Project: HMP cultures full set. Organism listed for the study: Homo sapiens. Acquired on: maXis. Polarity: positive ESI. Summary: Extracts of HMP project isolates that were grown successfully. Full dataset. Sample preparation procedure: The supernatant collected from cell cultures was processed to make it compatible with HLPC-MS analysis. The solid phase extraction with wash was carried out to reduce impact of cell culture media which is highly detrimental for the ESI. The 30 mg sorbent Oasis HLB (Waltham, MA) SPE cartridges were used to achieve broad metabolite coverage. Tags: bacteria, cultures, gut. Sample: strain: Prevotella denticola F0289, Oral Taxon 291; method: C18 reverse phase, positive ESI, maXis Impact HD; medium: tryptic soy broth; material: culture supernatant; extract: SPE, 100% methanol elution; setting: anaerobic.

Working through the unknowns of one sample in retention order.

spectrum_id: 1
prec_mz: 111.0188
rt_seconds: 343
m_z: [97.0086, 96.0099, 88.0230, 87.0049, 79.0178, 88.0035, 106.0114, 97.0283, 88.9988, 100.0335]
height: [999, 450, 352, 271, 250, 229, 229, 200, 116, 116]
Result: No confident match or formula.

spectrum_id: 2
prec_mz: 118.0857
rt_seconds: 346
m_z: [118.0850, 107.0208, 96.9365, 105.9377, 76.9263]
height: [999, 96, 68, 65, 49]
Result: Ion formula probably C5H12NO2+.

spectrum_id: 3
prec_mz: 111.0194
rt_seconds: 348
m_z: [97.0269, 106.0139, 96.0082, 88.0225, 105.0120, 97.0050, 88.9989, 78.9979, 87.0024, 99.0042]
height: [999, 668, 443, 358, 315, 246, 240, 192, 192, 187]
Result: Fragments with one fitting formula: 96.0082 C4H2NO2+.

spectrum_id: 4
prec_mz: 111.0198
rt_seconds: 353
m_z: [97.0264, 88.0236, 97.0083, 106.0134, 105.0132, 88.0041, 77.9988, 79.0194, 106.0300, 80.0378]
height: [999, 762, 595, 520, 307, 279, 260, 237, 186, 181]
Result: Ion formula probably C2H8O3P+. This scan alone may not settle the call. Some main peaks are unassigned, so the spectrum may be mixed.

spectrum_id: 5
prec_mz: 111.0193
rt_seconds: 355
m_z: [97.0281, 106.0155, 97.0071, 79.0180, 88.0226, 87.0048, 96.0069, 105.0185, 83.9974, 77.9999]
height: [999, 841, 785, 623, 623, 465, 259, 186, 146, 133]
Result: No annotation.

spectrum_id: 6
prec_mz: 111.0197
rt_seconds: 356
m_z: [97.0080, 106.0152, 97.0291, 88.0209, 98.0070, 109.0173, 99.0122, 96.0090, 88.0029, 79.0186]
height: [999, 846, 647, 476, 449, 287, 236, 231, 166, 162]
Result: Unknown.

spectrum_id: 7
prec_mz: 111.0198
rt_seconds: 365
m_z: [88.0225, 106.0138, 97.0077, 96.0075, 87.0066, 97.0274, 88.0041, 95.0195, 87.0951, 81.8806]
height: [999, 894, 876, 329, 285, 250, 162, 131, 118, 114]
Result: Fragments with one fitting formula: 96.0075 C4H2NO2+.

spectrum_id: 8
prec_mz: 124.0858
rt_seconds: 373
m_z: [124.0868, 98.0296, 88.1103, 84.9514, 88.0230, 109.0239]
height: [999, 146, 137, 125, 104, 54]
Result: Ion formula probably C6H10N3+. This scan alone may not settle the call.
